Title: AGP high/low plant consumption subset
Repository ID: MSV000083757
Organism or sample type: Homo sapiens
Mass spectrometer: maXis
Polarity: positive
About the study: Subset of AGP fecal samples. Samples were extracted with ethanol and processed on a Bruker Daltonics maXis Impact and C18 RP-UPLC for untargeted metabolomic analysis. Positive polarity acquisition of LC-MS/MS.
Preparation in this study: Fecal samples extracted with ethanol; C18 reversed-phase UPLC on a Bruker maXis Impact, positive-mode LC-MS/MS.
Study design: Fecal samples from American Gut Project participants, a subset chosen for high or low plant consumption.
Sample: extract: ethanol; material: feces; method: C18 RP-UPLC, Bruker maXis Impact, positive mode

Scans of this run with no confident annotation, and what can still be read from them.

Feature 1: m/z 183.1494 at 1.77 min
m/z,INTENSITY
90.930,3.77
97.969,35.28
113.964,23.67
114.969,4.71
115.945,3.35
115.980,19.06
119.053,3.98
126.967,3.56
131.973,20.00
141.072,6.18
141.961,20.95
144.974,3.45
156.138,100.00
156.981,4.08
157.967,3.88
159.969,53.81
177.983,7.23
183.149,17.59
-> Likely formula C10H18N2O ([M+H]+, ion C10H19N2O+). Much of the strong signal is not assigned to this ion.

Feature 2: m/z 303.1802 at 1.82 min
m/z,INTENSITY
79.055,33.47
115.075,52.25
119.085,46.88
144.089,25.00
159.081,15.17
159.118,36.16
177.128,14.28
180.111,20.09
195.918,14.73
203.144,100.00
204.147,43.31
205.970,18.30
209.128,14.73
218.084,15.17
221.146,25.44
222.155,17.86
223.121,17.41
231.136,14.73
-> Tentative composition C15H27O6+. Much of the strong signal is not assigned to this ion.

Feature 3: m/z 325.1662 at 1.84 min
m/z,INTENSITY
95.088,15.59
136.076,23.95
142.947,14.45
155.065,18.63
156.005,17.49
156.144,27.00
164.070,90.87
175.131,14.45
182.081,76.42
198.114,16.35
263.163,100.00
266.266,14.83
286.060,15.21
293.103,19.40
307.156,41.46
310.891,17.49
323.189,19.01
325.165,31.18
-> Tentative composition C18H21N4O2+.

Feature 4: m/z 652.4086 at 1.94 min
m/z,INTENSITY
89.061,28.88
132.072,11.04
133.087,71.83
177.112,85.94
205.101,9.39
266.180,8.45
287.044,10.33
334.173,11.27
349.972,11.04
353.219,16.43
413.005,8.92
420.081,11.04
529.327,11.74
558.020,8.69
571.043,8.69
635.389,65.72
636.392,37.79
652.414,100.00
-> Likely HO-PEG14-OH, OCCOCCOCCOCCOCCOCCOCCOCCOCCOCCOCCOCCOCCOCCO (C28H58O15, [M+NH4]+).

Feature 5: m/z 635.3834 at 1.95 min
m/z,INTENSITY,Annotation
89.060,97.80,C4H9O2+ (*CCOCCO)
90.067,13.43,
133.086,100.00,C6H13O3+ (*CCOCCOCCO)
177.111,39.87,
216.068,7.62,
241.122,9.42,C16H17O2+
250.011,7.42,
283.182,7.42,
296.137,7.62,
309.187,7.21,
338.103,13.23,
357.877,9.42,
484.992,8.42,
546.082,8.62,
591.362,7.42,
594.096,7.62,
603.054,7.01,
607.404,8.42,
-> Likely HO-PEG14-OH, OCCOCCOCCOCCOCCOCCOCCOCCOCCOCCOCCOCCOCCOCCO (C28H58O15, [M+H]+). Likely class: Organooxygen compounds.
Candidates for C28H58O15 [M+H]+, with the chance of each: HO-PEG14-OH, OCCOCCOCCOCCOCCOCCOCCOCCOCCOCCOCCOCCOCCOCCO (0.82) | other (0.18)

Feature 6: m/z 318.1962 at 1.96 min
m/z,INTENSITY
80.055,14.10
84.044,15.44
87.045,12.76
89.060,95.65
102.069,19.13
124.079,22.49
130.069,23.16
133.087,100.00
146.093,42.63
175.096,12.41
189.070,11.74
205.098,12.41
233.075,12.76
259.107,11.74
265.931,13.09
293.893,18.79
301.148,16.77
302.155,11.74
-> Low-mass fragments fit 89.060 C4H9O2+, 84.044 C4H6NO+.

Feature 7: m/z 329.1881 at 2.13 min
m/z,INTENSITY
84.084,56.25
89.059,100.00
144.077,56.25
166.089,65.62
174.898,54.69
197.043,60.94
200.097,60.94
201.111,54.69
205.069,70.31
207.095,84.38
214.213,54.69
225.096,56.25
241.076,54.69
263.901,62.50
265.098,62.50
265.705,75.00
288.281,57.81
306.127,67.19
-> Low-mass fragments fit 89.059 C4H9O2+.

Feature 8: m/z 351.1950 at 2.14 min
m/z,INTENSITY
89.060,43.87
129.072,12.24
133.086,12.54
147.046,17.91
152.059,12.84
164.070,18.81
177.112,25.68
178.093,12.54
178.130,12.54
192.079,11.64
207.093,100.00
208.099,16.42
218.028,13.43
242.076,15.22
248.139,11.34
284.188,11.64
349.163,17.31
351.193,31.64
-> Low-mass fragments fit 133.086 C6H13O3+, 89.060 C4H9O2+.
